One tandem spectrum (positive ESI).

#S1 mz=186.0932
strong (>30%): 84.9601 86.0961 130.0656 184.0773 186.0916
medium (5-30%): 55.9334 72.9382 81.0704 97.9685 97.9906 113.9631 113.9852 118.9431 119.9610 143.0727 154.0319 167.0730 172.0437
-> C12H12NO+; most likely C12H11NO as [M+H]+. No structure assigned. RT = 1508 s

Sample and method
Source: Nocardia
Mass spectrometer: maXis
Preparation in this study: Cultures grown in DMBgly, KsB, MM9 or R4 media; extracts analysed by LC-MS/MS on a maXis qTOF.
Medium: MM9
Strain: IFM0406
Project: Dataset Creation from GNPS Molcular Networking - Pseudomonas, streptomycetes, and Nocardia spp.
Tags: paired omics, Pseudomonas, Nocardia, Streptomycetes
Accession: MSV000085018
